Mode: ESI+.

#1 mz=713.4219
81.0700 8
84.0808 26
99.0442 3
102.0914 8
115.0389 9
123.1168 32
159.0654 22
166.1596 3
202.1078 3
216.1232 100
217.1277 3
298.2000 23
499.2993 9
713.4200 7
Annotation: Ion formula probably C36H61N2O12+. Eluted at 3.2 min.
Peaks: m/z 81.0700 C6H9+; m/z 84.0808 C5H10N+; m/z 102.0914 C5H12NO+; m/z 115.0389 C5H7O3+; m/z 123.1168 C9H15+; m/z 159.0654 C7H11O4+; m/z 216.1232 C10H18NO4+; m/z 713.4200 precursor

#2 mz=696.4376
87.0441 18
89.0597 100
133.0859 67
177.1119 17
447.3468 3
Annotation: [M+NH4]+ of C30H62O16, probably HO-PEG15-OH, OCCOCCOCCOCCOCCOCCOCCOCCOCCOCCOCCOCCOCCOCCOCCO. Eluted at 3.2 min.
Peaks: m/z 87.0441 C4H7O2+; m/z 89.0597 C4H9O2+; m/z 133.0859 C6H13O3+; m/z 177.1119 C8H17O4+
Chance of each structure for C30H62O16 [M+NH4]+: HO-PEG15-OH, OCCOCCOCCOCCOCCOCCOCCOCCOCCOCCOCCOCCOCCOCCOCCO, p=0.89; other, p=0.11

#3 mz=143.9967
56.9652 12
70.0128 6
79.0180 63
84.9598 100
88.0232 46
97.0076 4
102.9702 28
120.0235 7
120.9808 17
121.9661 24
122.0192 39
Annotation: Likely inorganic or metal-containing ion. A better scan would help confirm this. Eluted at 3.2 min.

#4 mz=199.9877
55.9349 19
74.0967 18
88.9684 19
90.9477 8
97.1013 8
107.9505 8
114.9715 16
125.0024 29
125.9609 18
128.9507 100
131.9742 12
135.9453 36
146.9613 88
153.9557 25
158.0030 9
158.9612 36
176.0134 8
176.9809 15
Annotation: Likely inorganic or metal-containing ion. Eluted at 3.2 min.

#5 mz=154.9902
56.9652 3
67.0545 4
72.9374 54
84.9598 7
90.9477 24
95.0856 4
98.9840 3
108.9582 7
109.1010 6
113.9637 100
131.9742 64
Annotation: Likely inorganic or metal-containing ion. Eluted at 3.2 min.

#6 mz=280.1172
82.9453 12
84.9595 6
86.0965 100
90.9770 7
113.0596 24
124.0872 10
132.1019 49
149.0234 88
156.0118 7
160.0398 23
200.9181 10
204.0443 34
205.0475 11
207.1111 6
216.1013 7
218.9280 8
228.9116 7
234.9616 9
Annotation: [M+H]+ of C14H17NO5; a weak lead is 2-[[(1S)-1-carboxy-3-methylbutyl]carbamoyl]benzoic acid, CC(C)CC(NC(=O)c1ccccc1C(=O)O)C(=O)O or something close to it. Eluted at 3.2 min.
Peaks: m/z 86.0965 C5H12N+ loss of C9H6O5; m/z 113.0596 C6H9O2+ loss of C8H9NO3; m/z 132.1019 C6H14NO2+ loss of C8H4O3; m/z 149.0234 C8H5O3+ loss of C6H13NO2; m/z 160.0398 C9H6NO2+ loss of C5H12O3; m/z 216.1013 C13H14NO2+ loss of CH2O2 + H2O
Chance of each structure for C14H17NO5 [M+H]+: 2-[[(1S)-1-carboxy-3-methylbutyl]carbamoyl]benzoic acid, CC(C)CC(NC(=O)c1ccccc1C(=O)O)C(=O)O, p=0.60; CCC(C)C(NC(=O)c1ccccc1C(=O)O)C(=O)O (in silico), p=0.03; other, p=0.37

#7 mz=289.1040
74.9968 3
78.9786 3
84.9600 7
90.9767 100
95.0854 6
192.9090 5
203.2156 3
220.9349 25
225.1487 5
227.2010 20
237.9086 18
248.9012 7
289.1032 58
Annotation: Composition C14H18NaO5+; not identified further. This ion alone may not settle the call. Some main peaks are unassigned, so the spectrum may be mixed. Eluted at 3.2 min.

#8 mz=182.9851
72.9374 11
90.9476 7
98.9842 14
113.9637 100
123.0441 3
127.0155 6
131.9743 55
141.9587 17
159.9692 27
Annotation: Likely inorganic or metal-containing ion. Eluted at 3.2 min.

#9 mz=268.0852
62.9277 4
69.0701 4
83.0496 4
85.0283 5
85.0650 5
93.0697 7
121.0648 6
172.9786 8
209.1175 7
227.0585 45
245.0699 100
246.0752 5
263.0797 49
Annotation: Low-mass fragments fit 121.0648 C8H9O+, 93.0697 C7H9+, 85.0283 C4H5O2+. Eluted at 3.3 min.

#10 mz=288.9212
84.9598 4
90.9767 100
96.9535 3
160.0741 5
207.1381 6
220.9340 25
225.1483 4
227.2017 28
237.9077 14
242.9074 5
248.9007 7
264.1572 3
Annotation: Likely inorganic or metal-containing ion. Eluted at 3.3 min.

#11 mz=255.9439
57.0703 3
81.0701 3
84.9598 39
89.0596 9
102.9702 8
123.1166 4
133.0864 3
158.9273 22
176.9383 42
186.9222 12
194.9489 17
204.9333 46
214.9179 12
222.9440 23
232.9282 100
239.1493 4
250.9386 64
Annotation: Likely inorganic or metal-containing ion. Eluted at 3.3 min.

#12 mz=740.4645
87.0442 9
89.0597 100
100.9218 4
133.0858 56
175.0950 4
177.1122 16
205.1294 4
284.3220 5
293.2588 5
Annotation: [M+NH4]+ of C32H66O17, probably HO-PEG16-OH, OCCOCCOCCOCCOCCOCCOCCOCCOCCOCCOCCOCCOCCOCCOCCOCCO. Class: Organooxygen compounds. Eluted at 3.3 min.
Peaks: m/z 87.0442 C4H7O2+; m/z 89.0597 C4H9O2+; m/z 133.0858 C6H13O3+; m/z 177.1122 C8H17O4+
Chance of each structure for C32H66O17 [M+NH4]+: HO-PEG16-OH, OCCOCCOCCOCCOCCOCCOCCOCCOCCOCCOCCOCCOCCOCCOCCOCCO, p=0.82; other, p=0.18

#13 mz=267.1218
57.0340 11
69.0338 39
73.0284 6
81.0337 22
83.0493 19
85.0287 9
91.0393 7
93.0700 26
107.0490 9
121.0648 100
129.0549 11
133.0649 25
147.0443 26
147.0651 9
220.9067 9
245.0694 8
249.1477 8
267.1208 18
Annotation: Ion formula probably C14H19O5+. A better scan would help confirm this. Eluted at 3.3 min.
Peaks: m/z 57.0340 C3H5O+; m/z 69.0338 C4H5O+ loss of C10H14O4; m/z 73.0284 C3H5O2+ loss of C11H14O3; m/z 81.0337 C5H5O+ loss of C9H14O4; m/z 83.0493 C5H7O+ loss of C9H12O4; m/z 85.0287 C4H5O2+ loss of C10H14O3; m/z 91.0393 C3H7O3+ loss of C11H12O2; m/z 93.0700 C7H9+ loss of C7H10O5; m/z 107.0490 C7H7O+ loss of C7H12O4; m/z 121.0648 C8H9O+ loss of C6H10O4; m/z 129.0549 C6H9O3+ loss of C8H10O2; m/z 133.0649 C9H9O+ loss of C5H10O4; m/z 147.0443 C9H7O2+ loss of C5H12O3; m/z 147.0651 C6H11O4+ loss of C8H8O; m/z 267.1208 precursor

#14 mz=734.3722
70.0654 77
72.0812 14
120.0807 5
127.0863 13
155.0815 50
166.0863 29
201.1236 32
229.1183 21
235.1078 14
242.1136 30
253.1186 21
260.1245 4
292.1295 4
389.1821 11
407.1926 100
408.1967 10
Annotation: C34H52N7O11+; most likely C34H51N7O11 as [M+H]+. No structure assigned. Eluted at 3.3 min.
Peaks: m/z 70.0654 C4H8N+; m/z 72.0812 C4H10N+; m/z 120.0807 C8H10N+; m/z 127.0863 C6H11N2O+; m/z 155.0815 C7H11N2O2+; m/z 166.0863 C9H12NO2+; m/z 201.1236 C9H17N2O3+; m/z 229.1183 C10H17N2O4+; m/z 235.1078 C12H15N2O3+; m/z 242.1136 C10H16N3O4+; m/z 253.1186 C12H17N2O4+
Chance of each structure for C34H51N7O11 [M+H]+: CC(C)CC(NC(=O)C(N)CC(=O)O)C(=O)NC(C(=O)N1CCCC1C(=O)NCC(=O)NC(CO)C(=O)NC(Cc1ccccc1)C(=O)O)C(C)C (in silico), p=0.07; CCC(C)C(NC(=O)C(N)CC(=O)O)C(=O)NC(C(=O)N1CCCC1C(=O)NCC(=O)NC(CO)C(=O)NC(Cc1ccccc1)C(=O)O)C(C)C (in silico), p=0.03; other, p=0.90

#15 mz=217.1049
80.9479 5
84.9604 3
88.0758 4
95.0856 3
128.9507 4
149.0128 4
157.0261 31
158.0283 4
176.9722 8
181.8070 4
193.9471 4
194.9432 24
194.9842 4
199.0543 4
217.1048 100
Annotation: Low-mass fragments fit 88.0758 C4H10NO+. Eluted at 3.3 min.
